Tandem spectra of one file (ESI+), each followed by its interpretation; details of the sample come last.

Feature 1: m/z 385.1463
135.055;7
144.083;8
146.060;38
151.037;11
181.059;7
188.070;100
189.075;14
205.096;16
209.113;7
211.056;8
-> No formula scored well. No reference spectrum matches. RT 63 s.

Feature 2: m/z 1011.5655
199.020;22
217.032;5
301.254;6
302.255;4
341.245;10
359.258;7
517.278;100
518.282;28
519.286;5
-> Ion formula probably C54H84NaO16+. Another ion of the same compound would help confirm this. RT 315 s.
Peak assignments: 199.020 = C6H8NaO6+; 217.032 = C6H10NaO7+; 359.258 = C23H35O3+

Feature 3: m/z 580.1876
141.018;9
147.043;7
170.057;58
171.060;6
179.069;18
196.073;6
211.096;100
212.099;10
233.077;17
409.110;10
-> No formula scored well. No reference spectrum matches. RT 197 s.

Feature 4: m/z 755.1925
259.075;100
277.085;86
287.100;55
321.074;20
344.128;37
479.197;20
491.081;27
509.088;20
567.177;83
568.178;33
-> Tentative formulas, best first: C35H35N2O17+ (100% of fragment height). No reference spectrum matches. RT 123 s.

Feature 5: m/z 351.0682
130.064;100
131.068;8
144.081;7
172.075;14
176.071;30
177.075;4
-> Low-mass fragments fit 144.081 C10H10N+, 130.064 C9H8N+. Often a marker: 130.064 (indole methylene); isomers are possible. No formula scored well. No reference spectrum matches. RT 172 s.

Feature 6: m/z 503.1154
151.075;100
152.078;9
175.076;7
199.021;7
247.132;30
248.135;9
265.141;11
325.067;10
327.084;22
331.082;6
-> Ion formula probably C22H24NaO12+. RT 225 s.
Peak assignments: 151.075 = C9H11O2+; 175.076 = C11H11O2+; 199.021 = C6H8NaO6+; 247.132 = C15H19O3+; 325.067 = C16H14NaO6+ (C6H10O6 lost); 327.084 = C16H16NaO6+ (C6H8O6 lost)

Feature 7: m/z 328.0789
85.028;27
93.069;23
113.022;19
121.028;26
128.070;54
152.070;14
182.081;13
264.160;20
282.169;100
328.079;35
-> Low-mass fragments fit 152.070 C8H10NO2+, 113.022 C5H5O3+, 93.069 C7H9+, 85.028 C4H5O2+. No formula scored well. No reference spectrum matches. RT 172 s.

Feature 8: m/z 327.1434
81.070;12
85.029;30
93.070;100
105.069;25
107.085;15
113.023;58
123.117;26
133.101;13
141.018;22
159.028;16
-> Ion C16H23O7+, likely [M+H]+ of C16H22O7; structure open. RT 202 s.
Peak assignments: 81.070 = C6H9+; 93.070 = C7H9+; 105.069 = C8H9+; 107.085 = C8H11+; 113.023 = C5H5O3+; 123.117 = C9H15+; 133.101 = C10H13+ (C6H10O7 lost); 141.018 = C6H5O4+ (C10H18O3 lost); 159.028 = C6H7O5+ (C10H16O2 lost)

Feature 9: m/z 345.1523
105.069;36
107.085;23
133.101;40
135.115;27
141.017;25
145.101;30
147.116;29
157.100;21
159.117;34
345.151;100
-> Ion C16H25O8+, likely [M+H]+ of C16H24O8; structure open. Another ion of the same compound would help confirm this. RT 198 s.
Peak assignments: 105.069 = C8H9+; 107.085 = C8H11+; 133.101 = C10H13+; 141.017 = C6H5O4+; 145.101 = C11H13+; 147.116 = C11H15+ (C5H10O8 lost); 157.100 = C12H13+ (C4H12O8 lost); 345.151 = C16H25O8+ (precursor)

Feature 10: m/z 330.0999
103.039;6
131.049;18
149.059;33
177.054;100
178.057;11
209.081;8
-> Ion formula probably C14H20NO6S+. RT 140 s.
Peak assignments: 103.039 = C4H7O3+; 131.049 = C9H7O+ (C5H13NO5S lost); 149.059 = C9H9O2+ (C5H11NO4S lost); 177.054 = C10H9O3+ (C4H11NO3S lost); 209.081 = C11H13O4+ (C3H7NO2S lost)

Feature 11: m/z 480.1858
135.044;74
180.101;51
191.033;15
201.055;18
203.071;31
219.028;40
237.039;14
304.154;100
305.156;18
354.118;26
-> Losses from the precursor: C6H8O6 to 304.154. No formula scored well. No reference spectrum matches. RT 233 s.

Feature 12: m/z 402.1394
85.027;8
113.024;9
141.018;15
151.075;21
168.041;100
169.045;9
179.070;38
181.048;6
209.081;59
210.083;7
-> Low-mass fragments fit 141.018 C6H5O4+, 113.024 C5H5O3+, 85.027 C4H5O2+. No formula scored well. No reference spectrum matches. RT 231 s.

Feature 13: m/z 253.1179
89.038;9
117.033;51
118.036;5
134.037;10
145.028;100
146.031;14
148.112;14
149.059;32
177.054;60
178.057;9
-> Ion formula probably C12H17N2O4+. RT 164 s.
Peak assignments: 89.038 = C7H5+ (C5H12N2O4 lost); 117.033 = C8H5O+ (C4H12N2O3 lost); 145.028 = C9H5O2+ (C3H12N2O2 lost); 148.112 = C10H14N+ (C2H3NO4 lost); 149.059 = C9H9O2+ (C3H8N2O2 lost); 177.054 = C10H9O3+ (C2H8N2O lost)

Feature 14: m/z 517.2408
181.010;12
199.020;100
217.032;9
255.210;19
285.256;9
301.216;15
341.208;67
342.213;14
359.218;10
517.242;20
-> Ion C26H38NaO9+, likely [M+Na]+ of C26H38O9; structure open. This scan alone may not settle the call. RT 303 s.
Peak assignments: 181.010 = C6H6NaO5+; 199.020 = C6H8NaO6+; 217.032 = C6H10NaO7+; 255.210 = C19H27+; 285.256 = C21H33+; 301.216 = C20H29O2+; 341.208 = C20H30NaO3+ (C6H8O6 lost); 359.218 = C20H32NaO4+ (C6H6O5 lost); 517.242 = C26H38NaO9+ (precursor)

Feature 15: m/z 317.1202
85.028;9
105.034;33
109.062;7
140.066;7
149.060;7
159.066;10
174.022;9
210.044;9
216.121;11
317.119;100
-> Low-mass fragments fit 85.028 C4H5O2+. No formula scored well. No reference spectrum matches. RT 102 s.

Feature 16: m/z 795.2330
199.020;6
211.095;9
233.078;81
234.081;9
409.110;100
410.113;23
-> Ion C34H44NaO20+, likely [2M+Na]+ of C17H22O10; structure open. Another ion of the same compound would help confirm this. RT 222 s.
Peak assignments: 199.020 = C6H8NaO6+; 211.095 = C11H15O4+; 233.078 = C11H14NaO4+

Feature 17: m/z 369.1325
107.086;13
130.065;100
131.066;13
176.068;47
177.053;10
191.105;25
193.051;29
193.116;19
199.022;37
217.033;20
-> Low-mass fragments fit 130.065 C9H8N+, 107.086 C8H11+. Often a marker: 130.065 (indole methylene); isomers are possible. No formula scored well. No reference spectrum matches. RT 176 s.

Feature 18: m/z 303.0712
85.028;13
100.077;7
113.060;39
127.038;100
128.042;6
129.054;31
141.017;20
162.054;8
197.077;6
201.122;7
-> Ion formula probably C12H15O9+. RT 34 s.
Peak assignments: 85.028 = C4H5O2+; 127.038 = C6H7O3+ (C6H8O6 lost); 129.054 = C6H9O3+ (C6H6O6 lost); 141.017 = C6H5O4+ (C6H10O5 lost)

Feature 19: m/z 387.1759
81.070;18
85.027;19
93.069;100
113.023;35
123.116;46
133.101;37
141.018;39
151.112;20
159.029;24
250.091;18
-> Low-mass fragments fit 151.112 C10H15O+, 133.101 C10H13+, 123.116 C9H15+, 113.023 C5H5O3+, 93.069 C7H9+, 85.027 C4H5O2+, 81.070 C6H9+. Tentative formulas, best first: C17H27N2O8+ (91% of fragment height). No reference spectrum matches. RT 187 s.

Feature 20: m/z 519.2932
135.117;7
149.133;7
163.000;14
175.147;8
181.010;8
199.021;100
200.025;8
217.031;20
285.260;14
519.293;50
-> [M+Na]+ of C27H44O8; probably Pregnanediol glucuronide, CC(O)C1CCC2C3CCC4CC(OC5OC(C(=O)O)C(O)C(O)C5O)CCC4(C)C3CCC12C or a near isomer. Likely class: Steroids and steroid derivatives. RT 306 s.
Candidates for C27H44O8 [M+Na]+, with the chance of each: Pregnanediol glucuronide, CC(O)C1CCC2C3CCC4CC(OC5OC(C(=O)O)C(O)C(O)C5O)CCC4(C)C3CCC12C, p=0.71; other, p=0.29
Peak assignments: 135.117 = C10H15+; 149.133 = C11H17+; 163.000 = C6H4NaO4+; 175.147 = C13H19+; 181.010 = C6H6NaO5+; 199.021 = C6H8NaO6+; 217.031 = C6H10NaO7+; 519.293 = C27H44NaO8+ (precursor)

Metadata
Sample origin: Homo sapiens
Instrument: maXis
Preparation in this study: Swabs extracted in 90% ethanol; samples injected in 50% MeOH with 1 uM sulfadimethoxine; C18 reversed-phase UHPLC on a Bruker maXis Impact, positive mode MS/MS.
Clinical group: pregnant
Material: urine
Method: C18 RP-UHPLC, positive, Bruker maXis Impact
Treatment: before probiotic supplement
Dataset: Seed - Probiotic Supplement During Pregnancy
